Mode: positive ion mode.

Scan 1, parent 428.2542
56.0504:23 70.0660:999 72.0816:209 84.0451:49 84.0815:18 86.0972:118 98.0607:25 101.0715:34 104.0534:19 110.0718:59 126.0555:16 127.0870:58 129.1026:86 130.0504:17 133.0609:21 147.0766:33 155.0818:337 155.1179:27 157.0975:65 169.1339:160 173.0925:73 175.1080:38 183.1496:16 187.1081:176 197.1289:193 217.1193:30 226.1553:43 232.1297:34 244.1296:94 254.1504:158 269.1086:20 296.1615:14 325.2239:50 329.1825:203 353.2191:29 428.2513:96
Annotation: By mass alone: 173.0925 C7H13N2O3+, 169.1339 C9H17N2O+, 157.0975 C7H13N2O2+, 155.0818 C7H11N2O2+, 129.1026 C6H13N2O+, 127.0870 C6H11N2O+, 110.0718 C5H8N3+, 86.0972 C5H12N+, 72.0816 C4H10N+. Formula: undetermined. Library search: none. RT = 1.7 min

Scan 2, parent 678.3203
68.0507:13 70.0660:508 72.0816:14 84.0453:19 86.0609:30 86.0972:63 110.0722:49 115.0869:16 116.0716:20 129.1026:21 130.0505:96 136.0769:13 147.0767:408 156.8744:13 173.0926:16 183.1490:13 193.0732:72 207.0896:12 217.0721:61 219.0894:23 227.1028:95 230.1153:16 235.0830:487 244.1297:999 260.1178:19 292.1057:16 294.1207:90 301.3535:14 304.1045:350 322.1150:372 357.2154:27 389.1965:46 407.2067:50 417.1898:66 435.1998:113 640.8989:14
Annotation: Best ion formula, uncertain: C29H44N9O10+. Class: Polypeptides. Confidence 0.85. RT = 1.7 min.
Fragment ions: m/z 417.1898 C19H25N6O5+; m/z 407.2067 C22H31O7+; m/z 389.1965 C22H29O6+; m/z 294.1207 C12H16N5O4+; m/z 244.1297 C10H18N3O4+; m/z 235.0830 C10H11N4O3+; m/z 227.1028 C10H15N2O4+; m/z 193.0732 C8H9N4O2+; m/z 147.0767 C5H11N2O3+; m/z 130.0505 C5H8NO3+; m/z 110.0722 C5H8N3+; m/z 86.0972 C5H12N+; m/z 70.0660 C4H8N+

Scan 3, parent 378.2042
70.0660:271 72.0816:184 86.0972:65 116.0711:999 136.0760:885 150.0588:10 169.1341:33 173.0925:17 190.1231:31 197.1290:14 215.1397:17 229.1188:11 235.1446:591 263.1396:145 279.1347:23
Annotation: [M+H]+ of C19H27N3O5; a weak lead is Tyr-Val-Pro, CC(C)C(NC(=O)C(N)Cc1ccc(O)cc1)C(=O)N1CCCC1C(=O)O or something close to it. Class: Carboxylic acids and derivatives. Confidence 0.52. RT = 1.7 min.
Ranked candidates for C19H27N3O5 [M+H]+: Val-Tyr-Pro, CC(C)C(N)C(=O)NC(Cc1ccc(O)cc1)C(=O)N1CCCC1C(=O)O (27%); Tyr-Val-Pro, CC(C)C(NC(=O)C(N)Cc1ccc(O)cc1)C(=O)N1CCCC1C(=O)O (20%); none of these (53%)
Fragment ions: m/z 263.1396 C14H19N2O3+ (C5H9NO2 lost); m/z 235.1446 C13H19N2O2+ (C6H9NO3 lost); m/z 136.0760 C8H10NO+; m/z 116.0711 C5H10NO2+; m/z 86.0972 C5H12N+; m/z 72.0816 C4H10N+; m/z 70.0660 C4H8N+

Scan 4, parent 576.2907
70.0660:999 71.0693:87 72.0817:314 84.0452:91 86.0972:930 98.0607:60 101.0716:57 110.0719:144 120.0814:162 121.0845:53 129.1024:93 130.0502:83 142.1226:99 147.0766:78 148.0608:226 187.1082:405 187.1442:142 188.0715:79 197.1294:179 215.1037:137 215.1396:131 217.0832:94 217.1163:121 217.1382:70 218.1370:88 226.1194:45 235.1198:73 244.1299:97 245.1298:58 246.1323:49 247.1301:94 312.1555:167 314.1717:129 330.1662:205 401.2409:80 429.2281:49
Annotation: By mass alone: 148.0608 C5H10NO4+, 147.0766 C5H11N2O3+, 130.0502 C5H8NO3+, 129.1024 C6H13N2O+, 120.0814 C8H10N+, 110.0719 C5H8N3+, 101.0716 C4H9N2O+, 98.0607 C5H8NO+, 86.0972 C5H12N+, 84.0452 C4H6NO+. Formula: undetermined. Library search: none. RT = 1.7 min

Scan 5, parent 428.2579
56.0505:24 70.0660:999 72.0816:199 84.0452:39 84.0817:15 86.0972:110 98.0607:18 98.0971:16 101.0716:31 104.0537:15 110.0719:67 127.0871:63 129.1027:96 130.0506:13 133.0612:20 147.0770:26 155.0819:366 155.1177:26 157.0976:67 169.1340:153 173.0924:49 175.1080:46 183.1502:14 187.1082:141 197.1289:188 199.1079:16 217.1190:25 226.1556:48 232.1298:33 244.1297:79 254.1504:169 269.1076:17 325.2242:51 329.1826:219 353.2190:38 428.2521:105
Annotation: By mass alone: 169.1340 C9H17N2O+, 157.0976 C7H13N2O2+, 155.0819 C7H11N2O2+, 129.1027 C6H13N2O+, 127.0871 C6H11N2O+, 110.0719 C5H8N3+, 86.0972 C5H12N+. Formula: undetermined. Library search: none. RT = 1.7 min

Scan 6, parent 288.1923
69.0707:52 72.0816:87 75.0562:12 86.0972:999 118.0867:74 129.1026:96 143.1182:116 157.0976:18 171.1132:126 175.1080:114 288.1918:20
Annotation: [M+H]+ of C13H25N3O4; a weak lead is Ile-Gly-Val, CCC(C)C(N)C(=O)NCC(=O)NC(C(=O)O)C(C)C or something close to it. Class: Polypeptides. Confidence 0.57. RT = 1.7 min.
Ranked candidates for C13H25N3O4 [M+H]+: Ile-Gly-Val, CCC(C)C(N)C(=O)NCC(=O)NC(C(=O)O)C(C)C (57%); Leu-Gly-Val, CC(C)CC(N)C(=O)NCC(=O)NC(C(=O)O)C(C)C (6%); none of these (37%)
Fragment ions: m/z 288.1918 C13H26N3O4+ (precursor); m/z 175.1080 C7H15N2O3+ (C6H11NO lost); m/z 171.1132 C8H15N2O2+ (C5H11NO2 lost); m/z 143.1182 C7H15N2O+ (C6H11NO3 lost); m/z 129.1026 C6H13N2O+ (C7H13NO3 lost); m/z 118.0867 C5H12NO2+ (C8H14N2O2 lost); m/z 86.0972 C5H12N+; m/z 72.0816 C4H10N+; m/z 69.0707 C5H9+

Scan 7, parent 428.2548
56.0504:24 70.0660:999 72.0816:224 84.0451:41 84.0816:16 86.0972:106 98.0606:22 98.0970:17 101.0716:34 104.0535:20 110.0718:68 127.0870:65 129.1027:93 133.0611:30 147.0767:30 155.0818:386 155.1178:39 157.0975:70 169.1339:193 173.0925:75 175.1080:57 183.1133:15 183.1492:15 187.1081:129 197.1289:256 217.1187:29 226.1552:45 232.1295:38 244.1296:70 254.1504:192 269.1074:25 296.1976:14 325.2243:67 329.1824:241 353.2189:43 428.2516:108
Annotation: By mass alone: 173.0925 C7H13N2O3+, 169.1339 C9H17N2O+, 157.0975 C7H13N2O2+, 155.0818 C7H11N2O2+, 129.1027 C6H13N2O+, 127.0870 C6H11N2O+, 110.0718 C5H8N3+, 86.0972 C5H12N+, 72.0816 C4H10N+. Formula: undetermined. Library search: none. RT = 1.7 min

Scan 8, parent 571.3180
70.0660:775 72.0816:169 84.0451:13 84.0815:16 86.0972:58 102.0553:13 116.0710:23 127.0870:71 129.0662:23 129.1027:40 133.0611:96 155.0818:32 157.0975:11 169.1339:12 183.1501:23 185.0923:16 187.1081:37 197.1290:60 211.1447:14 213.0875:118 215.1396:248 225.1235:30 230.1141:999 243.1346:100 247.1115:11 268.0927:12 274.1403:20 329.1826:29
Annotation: By mass alone: 127.0870 C6H11N2O+, 86.0972 C5H12N+, 72.0816 C4H10N+. Formula: undetermined. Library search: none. RT = 1.8 min

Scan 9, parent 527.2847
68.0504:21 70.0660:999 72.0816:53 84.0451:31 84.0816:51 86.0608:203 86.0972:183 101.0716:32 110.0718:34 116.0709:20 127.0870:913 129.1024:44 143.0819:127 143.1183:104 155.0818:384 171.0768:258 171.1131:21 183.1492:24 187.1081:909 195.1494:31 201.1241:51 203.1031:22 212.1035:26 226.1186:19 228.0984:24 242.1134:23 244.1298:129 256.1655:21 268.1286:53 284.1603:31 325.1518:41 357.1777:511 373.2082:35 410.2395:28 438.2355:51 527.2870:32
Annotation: Likely formula C23H38N6O8 ([M+H]+, ion C23H39N6O8+). Confidence 0.85. RT = 1.7 min.
Fragment ions: m/z 527.2870 C23H39N6O8+ (precursor); m/z 438.2355 C20H32N5O6+ (C3H7NO2 lost); m/z 357.1777 C15H25N4O6+ (C8H14N2O2 lost); m/z 325.1518 C14H21N4O5+; m/z 244.1298 C10H18N3O4+; m/z 201.1241 C9H17N2O3+; m/z 187.1081 C8H15N2O3+; m/z 171.0768 C7H11N2O3+; m/z 155.0818 C7H11N2O2+; m/z 143.1183 C7H15N2O+; m/z 143.0819 C6H11N2O2+; m/z 129.1024 C6H13N2O+; m/z 127.0870 C6H11N2O+; m/z 86.0972 C5H12N+; m/z 86.0608 C4H8NO+; m/z 84.0816 C5H10N+; m/z 72.0816 C4H10N+; m/z 70.0660 C4H8N+

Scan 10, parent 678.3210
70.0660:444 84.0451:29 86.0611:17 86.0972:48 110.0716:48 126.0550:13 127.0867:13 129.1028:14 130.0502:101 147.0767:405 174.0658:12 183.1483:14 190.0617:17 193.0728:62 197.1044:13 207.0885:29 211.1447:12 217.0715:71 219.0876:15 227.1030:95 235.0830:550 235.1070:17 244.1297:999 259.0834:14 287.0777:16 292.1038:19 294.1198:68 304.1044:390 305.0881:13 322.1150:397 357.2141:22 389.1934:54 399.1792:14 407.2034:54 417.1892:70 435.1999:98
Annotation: Best ion formula, uncertain: C29H44N9O10+. Class: Polypeptides. Confidence 0.85. RT = 1.7 min.
Fragment ions: m/z 407.2034 C17H31N2O9+; m/z 244.1297 C10H18N3O4+; m/z 235.0830 C10H11N4O3+; m/z 227.1030 C10H15N2O4+; m/z 217.0715 C9H13O6+; m/z 193.0728 C8H9N4O2+; m/z 147.0767 C5H11N2O3+; m/z 130.0502 C5H8NO3+; m/z 110.0716 C5H8N3+; m/z 86.0972 C5H12N+; m/z 70.0660 C4H8N+

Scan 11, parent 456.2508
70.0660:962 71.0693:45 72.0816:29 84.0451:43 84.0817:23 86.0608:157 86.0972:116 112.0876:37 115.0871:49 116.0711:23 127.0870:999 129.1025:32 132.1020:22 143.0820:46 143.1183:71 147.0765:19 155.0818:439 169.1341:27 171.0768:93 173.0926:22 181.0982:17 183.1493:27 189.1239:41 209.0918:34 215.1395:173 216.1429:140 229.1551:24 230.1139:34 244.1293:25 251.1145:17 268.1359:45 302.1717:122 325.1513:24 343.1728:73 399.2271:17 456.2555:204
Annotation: By mass alone: 171.0768 C7H11N2O3+, 155.0818 C7H11N2O2+, 143.1183 C7H15N2O+, 127.0870 C6H11N2O+, 86.0972 C5H12N+, 86.0608 C4H8NO+. Formula: undetermined. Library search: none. RT = 1.7 min

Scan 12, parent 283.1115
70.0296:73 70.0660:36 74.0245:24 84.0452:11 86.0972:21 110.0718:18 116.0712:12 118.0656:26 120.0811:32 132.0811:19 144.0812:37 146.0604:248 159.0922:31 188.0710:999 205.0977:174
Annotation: Ranked ion formulas (unconfirmed): C13H19N2O3S+ (85% of fragment height). The first would be C13H18N2O3S as [M+H]+. Under C13H19N2O3S+: fragment formulas: 205.0977 C11H13N2O2+, 188.0710 C11H10NO2+, 146.0604 C9H8NO+, 70.0296 C3H4NO+. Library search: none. RT = 1.7 min

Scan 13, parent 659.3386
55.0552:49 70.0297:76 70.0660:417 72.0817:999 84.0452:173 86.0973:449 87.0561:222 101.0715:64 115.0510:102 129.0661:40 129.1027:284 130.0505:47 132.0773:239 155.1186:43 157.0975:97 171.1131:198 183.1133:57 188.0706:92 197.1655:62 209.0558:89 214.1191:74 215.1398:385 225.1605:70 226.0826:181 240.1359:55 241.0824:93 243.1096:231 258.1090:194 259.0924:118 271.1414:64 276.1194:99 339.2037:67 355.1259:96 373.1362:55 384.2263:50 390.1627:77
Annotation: Best ion formula, uncertain: C27H47N8O11+. Confidence 0.69. RT = 1.7 min.
Fragment ions: m/z 390.1627 C14H24N5O8+; m/z 384.2263 C17H30N5O5+; m/z 373.1362 C14H21N4O8+; m/z 276.1194 C10H18N3O6+; m/z 259.0924 C10H15N2O6+; m/z 258.1090 C10H16N3O5+; m/z 243.1096 C9H15N4O4+; m/z 241.0824 C10H13N2O5+; m/z 226.0826 C9H12N3O4+; m/z 225.1605 C12H21N2O2+; m/z 215.1398 C10H19N2O3+; m/z 214.1191 C9H16N3O3+; m/z 209.0558 C9H9N2O4+; m/z 197.1655 C11H21N2O+; m/z 188.0706 C11H10NO2+; m/z 183.1133 C9H15N2O2+; m/z 171.1131 C8H15N2O2+; m/z 157.0975 C7H13N2O2+; m/z 155.1186 C8H15N2O+; m/z 132.0773 C4H10N3O2+; m/z 130.0505 C5H8NO3+; m/z 129.1027 C6H13N2O+; m/z 115.0510 C4H7N2O2+; m/z 101.0715 C4H9N2O+; m/z 87.0561 C3H7N2O+; m/z 86.0973 C5H12N+; m/z 84.0452 C4H6NO+; m/z 72.0817 C4H10N+; m/z 70.0660 C4H8N+; m/z 70.0297 C3H4NO+; m/z 55.0552 C4H7+

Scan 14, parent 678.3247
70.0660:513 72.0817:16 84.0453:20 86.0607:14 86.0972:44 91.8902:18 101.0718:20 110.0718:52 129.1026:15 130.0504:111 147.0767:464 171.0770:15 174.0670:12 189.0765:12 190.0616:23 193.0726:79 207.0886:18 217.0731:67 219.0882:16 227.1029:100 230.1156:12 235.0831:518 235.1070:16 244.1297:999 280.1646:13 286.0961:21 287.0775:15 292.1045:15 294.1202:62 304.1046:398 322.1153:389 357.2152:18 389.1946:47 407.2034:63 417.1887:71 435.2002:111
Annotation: Best ion formula, uncertain: C29H44N9O10+. Class: Polypeptides. Confidence 0.85. RT = 1.7 min.
Fragment ions: m/z 407.2034 C17H31N2O9+; m/z 389.1946 C18H25N6O4+; m/z 244.1297 C10H18N3O4+; m/z 235.0831 C10H11N4O3+; m/z 227.1029 C10H15N2O4+; m/z 217.0731 C10H9N4O2+; m/z 193.0726 C8H9N4O2+; m/z 147.0767 C5H11N2O3+; m/z 130.0504 C5H8NO3+; m/z 110.0718 C5H8N3+; m/z 86.0972 C5H12N+; m/z 70.0660 C4H8N+

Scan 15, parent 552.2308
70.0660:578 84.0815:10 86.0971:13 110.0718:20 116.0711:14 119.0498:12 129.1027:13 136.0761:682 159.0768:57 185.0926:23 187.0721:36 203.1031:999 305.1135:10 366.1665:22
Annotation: [M+H]+ of C24H33N5O10; a weak lead is CC(NC(=O)C(N)CC(=O)O)C(=O)NC(Cc1ccc(O)cc1)C(=O)N1CCCC1C(=O)NC(CO)C(=O)O or something close to it. Class: Polypeptides. Confidence 0.52. RT = 1.6 min.
Ranked candidates for C24H33N5O10 [M+H]+: CC(NC(=O)C(N)CC(=O)O)C(=O)NC(Cc1ccc(O)cc1)C(=O)N1CCCC1C(=O)NC(CO)C(=O)O (24%); NCC(=O)NC(CCC(=O)O)C(=O)NC(Cc1ccc(O)cc1)C(=O)N1CCCC1C(=O)NC(CO)C(=O)O (in silico) (3%); none of these (73%)
Fragment ions: m/z 203.1031 C8H15N2O4+; m/z 159.0768 C6H11N2O3+; m/z 136.0761 C8H10NO+; m/z 70.0660 C4H8N+

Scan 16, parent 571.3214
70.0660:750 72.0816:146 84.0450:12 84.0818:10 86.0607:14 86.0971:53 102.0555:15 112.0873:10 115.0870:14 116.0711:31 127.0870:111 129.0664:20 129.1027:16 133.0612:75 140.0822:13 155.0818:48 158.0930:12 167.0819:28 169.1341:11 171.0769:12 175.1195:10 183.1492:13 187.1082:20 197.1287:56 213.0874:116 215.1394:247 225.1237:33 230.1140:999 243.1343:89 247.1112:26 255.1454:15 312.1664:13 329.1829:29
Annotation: Best ion formula, uncertain: C24H43N8O8+. Another ion of the same compound would help confirm this. Confidence 0.50. RT = 1.6 min.
Fragment ions: m/z 243.1343 C11H19N2O4+; m/z 230.1140 C9H16N3O4+; m/z 215.1394 C10H19N2O3+; m/z 213.0874 C9H13N2O4+; m/z 197.1287 C10H17N2O2+; m/z 155.0818 C7H11N2O2+; m/z 133.0612 C4H9N2O3+; m/z 127.0870 C6H11N2O+; m/z 86.0971 C5H12N+; m/z 72.0816 C4H10N+; m/z 70.0660 C4H8N+

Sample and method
Organism: Bifidobacterium longum
Instrument: Q Exactive
This injection: strain: ATCC 15697; extract: methanol-water 4:1; method: C18 reverse phase, positive ESI, Q Exactive; time: 18 h; treatment: chemical mixture added
Data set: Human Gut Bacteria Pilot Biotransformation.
